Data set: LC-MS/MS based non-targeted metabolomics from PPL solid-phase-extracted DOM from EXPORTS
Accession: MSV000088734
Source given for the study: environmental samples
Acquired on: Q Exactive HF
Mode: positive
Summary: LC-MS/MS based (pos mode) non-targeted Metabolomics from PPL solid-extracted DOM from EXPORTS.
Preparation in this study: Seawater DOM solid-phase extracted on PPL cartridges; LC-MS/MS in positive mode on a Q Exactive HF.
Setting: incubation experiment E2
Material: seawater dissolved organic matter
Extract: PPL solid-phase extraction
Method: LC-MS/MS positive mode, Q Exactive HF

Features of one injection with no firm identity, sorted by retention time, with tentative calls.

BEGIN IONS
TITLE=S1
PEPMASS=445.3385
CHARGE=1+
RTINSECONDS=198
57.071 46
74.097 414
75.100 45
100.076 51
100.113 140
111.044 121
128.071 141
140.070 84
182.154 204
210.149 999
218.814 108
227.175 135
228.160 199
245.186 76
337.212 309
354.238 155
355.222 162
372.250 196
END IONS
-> By mass alone: 128.071 C6H10NO2+, 111.044 C6H7O2+, 100.113 C6H14N+, 100.076 C5H10NO+, 74.097 C4H12N+.

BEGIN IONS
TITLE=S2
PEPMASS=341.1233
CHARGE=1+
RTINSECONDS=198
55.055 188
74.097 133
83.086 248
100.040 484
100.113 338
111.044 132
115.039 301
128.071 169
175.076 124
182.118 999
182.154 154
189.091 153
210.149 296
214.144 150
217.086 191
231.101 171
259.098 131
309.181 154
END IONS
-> The ion is C16H21O8+. This scan alone may not settle the call. Some main peaks are unassigned, so the spectrum may be mixed.

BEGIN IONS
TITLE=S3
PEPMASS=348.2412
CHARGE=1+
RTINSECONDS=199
55.055 36
69.071 46 C5H9+
74.097 56 C4H12N+
83.086 64 C6H11+
100.113 999 C6H14N+
105.047 33
117.139 46 C6H17N2+
122.073 84 C5H13ClN+
204.115 471 C10H19ClNO+
209.165 236
227.175 109 C12H23N2O2+
232.110 564 C11H19ClNO2+
330.235 36
348.244 848 C17H35ClN3O2+ (precursor)
END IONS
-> Tentative composition C17H35ClN3O2+.
Possible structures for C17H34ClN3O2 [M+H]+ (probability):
  NCCCCCCNC(=O)CCCCC(=O)NCCCCCCl (in silico), p=17%
  none of these, p=83%

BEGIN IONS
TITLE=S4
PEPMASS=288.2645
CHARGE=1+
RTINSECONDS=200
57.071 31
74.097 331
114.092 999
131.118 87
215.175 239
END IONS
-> Ranked ion formulas (unconfirmed): C15H34N3O2+ (score 0.78, explains 85%). The first would be C15H33N3O2 as [M+H]+. If C15H34N3O2+: assigned ions: 215.175 C11H23N2O2+, 131.118 C6H15N2O+, 114.092 C6H12NO+, 74.097 C4H12N+.

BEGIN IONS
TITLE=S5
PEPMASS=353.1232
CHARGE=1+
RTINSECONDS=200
159.082 179 C11H11O+
161.096 137 C11H13O+
173.096 155 C12H13O+
175.076 147 C11H11O2+
177.092 157 C11H13O2+
189.091 131 C12H13O2+
201.091 197 C13H13O2+
215.107 175 C14H15O2+
219.100 146
229.086 170 C14H13O3+
243.102 256 C15H15O3+
247.094 145
253.152 999
271.098 137 C16H15O4+
289.108 230 C16H17O5+
307.120 157
335.119 136
353.124 262 C17H21O8+ (precursor)
END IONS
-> C17H21O8+; most likely C17H20O8 as [M+H]+. No structure assigned.

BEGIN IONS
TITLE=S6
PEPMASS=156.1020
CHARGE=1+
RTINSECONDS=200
58.066 129 C3H8N+
69.034 39 C4H5O+
85.102 43 C6H13+
86.061 39 C4H8NO+
100.112 13
110.097 18 C7H12N+
111.081 15 C7H11O+
114.092 149 C6H12NO+
128.107 341 C7H14NO+
156.102 999 C8H14NO2+ (precursor)
END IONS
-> C8H14NO2+; most likely C8H13NO2 as [M+H]+. No structure assigned.
Possible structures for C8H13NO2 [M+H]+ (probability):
  3,3,4,4-tetramethylpyrrolidine-2,5-dione, CC1(C)C(=O)NC(=O)C1(C)C, p=12%
  3-methyl-4-propan-2-ylpyrrolidine-2,5-dione, CC(C)C1C(=O)NC(=O)C1C, p=3%
  none of these, p=85%

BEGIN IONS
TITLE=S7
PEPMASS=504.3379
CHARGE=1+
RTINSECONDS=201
57.071 74 C4H9+
74.097 965
87.044 85 C4H7O2+
89.060 999 C4H9O2+
133.086 598 C6H13O3+
177.112 153 C8H17O4+
212.835 49
217.247 342
303.326 101
306.160 64
415.979 56
END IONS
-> The ion is C22H50NO11+. Likely class: Organooxygen compounds. This scan alone may not settle the call.

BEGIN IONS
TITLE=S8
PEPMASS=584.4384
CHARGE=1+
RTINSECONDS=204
74.097 274 C4H12N+ from *CCCCN
96.081 150 C6H10N+
100.112 71 C6H14N+
113.108 63 C6H13N2+
114.092 573 C6H12NO+ from *C(=O)CCCCCN
209.165 285 C12H21N2O+
219.055 70
227.175 133
228.160 241 C12H22NO3+ from *CCCCCC(=O)NCCCCCC(=O)O
245.186 85 C12H25N2O3+ from *NCCCCCC(=O)NCCCCCC(=O)O
322.249 148
340.259 97
341.243 121 C16H31N5O3+•
358.268 126
453.342 117
471.352 155
566.423 100
584.438 999 C30H58N5O6+ (precursor)
END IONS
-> Likely NCCCCCC(=O)NCCCCCC(=O)NCCCCCC(=O)NCCCCCC(=O)NCCCCCC(=O)O (C30H57N5O6, [M+H]+). Likely class: Fatty Acyls.
Possible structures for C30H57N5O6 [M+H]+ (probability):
  NCCCCCC(=O)NCCCCCC(=O)NCCCCCC(=O)NCCCCCC(=O)NCCCCCC(=O)O, p=78%
  none of these, p=22%
